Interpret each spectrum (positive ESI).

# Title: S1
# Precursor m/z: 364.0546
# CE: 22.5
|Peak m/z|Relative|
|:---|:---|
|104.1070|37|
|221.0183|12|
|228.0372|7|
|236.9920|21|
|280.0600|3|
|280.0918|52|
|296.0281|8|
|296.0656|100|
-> Fragments with one fitting formula: 104.1070 C5H14NO+. Possible markers: 104.1070 (choline). Formula candidates: C13H15KN3O7+ (score 0.12, explains 86%). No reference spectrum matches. It comes off at 47 s.

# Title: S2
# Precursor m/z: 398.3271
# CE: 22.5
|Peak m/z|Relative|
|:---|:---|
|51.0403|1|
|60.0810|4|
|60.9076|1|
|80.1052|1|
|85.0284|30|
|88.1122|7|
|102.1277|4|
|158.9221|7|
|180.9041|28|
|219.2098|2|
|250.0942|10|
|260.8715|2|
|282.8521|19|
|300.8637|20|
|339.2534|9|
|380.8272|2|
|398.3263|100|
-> Best ion formula, uncertain: C23H44NO4+. The spectrum may be mixed. It comes off at 81 s.

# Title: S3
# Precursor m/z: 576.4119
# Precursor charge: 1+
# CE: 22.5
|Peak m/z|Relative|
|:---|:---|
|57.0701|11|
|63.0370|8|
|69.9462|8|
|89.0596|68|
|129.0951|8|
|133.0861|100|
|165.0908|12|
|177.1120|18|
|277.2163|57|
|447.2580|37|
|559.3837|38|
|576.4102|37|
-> Likely Anapoe-X-114, CC(C)(C)CC(C)(C)c1ccc(OCCOCCOCCOCCOCCOCCOCCOCCO)cc1 (C30H54O9, [M+NH4]+). (p = 0.72). It comes off at 82 s.
Peaks:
- 57.0701 = C4H9+ from *C(C)(C)C
- 89.0596 = C4H9O2+ from *CCOCCO
- 133.0861 = C6H13O3+ from *CCOCCOCCO
- 165.0908 = C10H13O2+
- 177.1120 = C8H17O4+ from *CCOCCOCCOCCO
- 277.2163 = C18H29O2+ from *CCOCCOc1ccc(C(C)(C)CC(C)(C)C)cc1
- 447.2580 = C22H39O9+ from *c1ccc(OCCOCCOCCOCCOCCOCCOCCOCCO)cc1
- 559.3837 = C30H55O9+ (loss of NH3)
- 576.4102 = precursor
Candidates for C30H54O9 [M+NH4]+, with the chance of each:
- 0.72 Anapoe-X-114, CC(C)(C)CC(C)(C)c1ccc(OCCOCCOCCOCCOCCOCCOCCOCCO)cc1
- 0.05 CCCCCCCCc1ccc(OCCOCCOCCOCCOCCOCCOCCOCCO)cc1
- 0.23 other

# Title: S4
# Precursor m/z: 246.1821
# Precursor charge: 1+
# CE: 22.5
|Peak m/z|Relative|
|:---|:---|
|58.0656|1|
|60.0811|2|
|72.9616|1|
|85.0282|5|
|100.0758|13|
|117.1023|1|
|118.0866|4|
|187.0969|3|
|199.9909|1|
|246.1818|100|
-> Fragments with one fitting formula: 118.0866 C5H12NO2+, 117.1023 C5H13N2O+, 85.0282 C4H5O2+, 60.0811 C3H10N+, 58.0656 C3H8N+. Possible markers: 85.0282 (the acylcarnitine marker). Formula candidates: C11H24N3O3+ (score 0.20, explains 75%). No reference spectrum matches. It comes off at 48 s.

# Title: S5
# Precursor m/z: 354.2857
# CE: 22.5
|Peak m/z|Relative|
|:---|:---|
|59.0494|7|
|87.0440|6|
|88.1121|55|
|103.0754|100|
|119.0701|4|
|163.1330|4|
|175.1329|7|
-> Ion formula C17H40NO6+; adduct and structure open. A better scan would help confirm this. (p = 0.97). It comes off at 80 s.
Peaks:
- 59.0494 = C3H7O+
- 87.0440 = C4H7O2+
- 103.0754 = C5H11O2+
- 175.1329 = C9H19O3+

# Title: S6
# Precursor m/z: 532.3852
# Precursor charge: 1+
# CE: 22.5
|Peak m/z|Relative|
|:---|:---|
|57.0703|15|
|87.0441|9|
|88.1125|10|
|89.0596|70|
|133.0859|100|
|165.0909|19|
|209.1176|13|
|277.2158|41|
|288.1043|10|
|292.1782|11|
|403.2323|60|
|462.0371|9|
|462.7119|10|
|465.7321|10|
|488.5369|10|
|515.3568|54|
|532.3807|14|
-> Likely CC(C)(C)CC(C)(C)c1ccc(OCCOCCOCCOCCOCCOCCOCCO)cc1 (C28H50O8, [M+NH4]+). (p = 0.75). It comes off at 84 s.
Peaks:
- 57.0703 = C4H9+ from *C(C)(C)C
- 87.0441 = C4H7O2+
- 165.0909 = C10H13O2+
- 209.1176 = C12H17O3+
- 277.2158 = C18H29O2+ from *CCOCCOc1ccc(C(C)(C)CC(C)(C)C)cc1
- 403.2323 = C20H35O8+ from *c1ccc(OCCOCCOCCOCCOCCOCCOCCO)cc1
- 515.3568 = C28H51O8+ (loss of NH3)
- 532.3807 = precursor
Candidates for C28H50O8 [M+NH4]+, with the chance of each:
- 0.75 CC(C)(C)CC(C)(C)c1ccc(OCCOCCOCCOCCOCCOCCOCCO)cc1
- 0.25 other

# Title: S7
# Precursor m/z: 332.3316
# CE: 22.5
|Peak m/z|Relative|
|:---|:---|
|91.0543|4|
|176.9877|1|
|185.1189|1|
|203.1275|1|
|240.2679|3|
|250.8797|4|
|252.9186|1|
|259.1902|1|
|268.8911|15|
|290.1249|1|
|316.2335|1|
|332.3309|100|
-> Best ion formula, uncertain: C23H42N+. It comes off at 92 s.

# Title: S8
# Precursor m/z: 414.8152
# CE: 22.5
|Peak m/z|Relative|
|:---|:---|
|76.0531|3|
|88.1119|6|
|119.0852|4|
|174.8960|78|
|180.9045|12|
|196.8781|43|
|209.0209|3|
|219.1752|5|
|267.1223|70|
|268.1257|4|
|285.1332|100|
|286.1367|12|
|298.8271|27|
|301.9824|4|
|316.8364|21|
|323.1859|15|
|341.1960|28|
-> Fragments with one fitting formula: 88.1119 C5H14N+. No formula scored well. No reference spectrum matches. The spectrum may be mixed. It comes off at 62 s.

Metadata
Species: Homo sapiens
Mass spectrometer: Thermo Q Exactive Orbitrap
Strain: HepG2
Treatment: untreated control
Method: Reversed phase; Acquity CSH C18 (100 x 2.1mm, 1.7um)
Material: HepG2 cells
Time: 24 h
Study: Monophasic lipidomics extraction in cancer cell line
Repository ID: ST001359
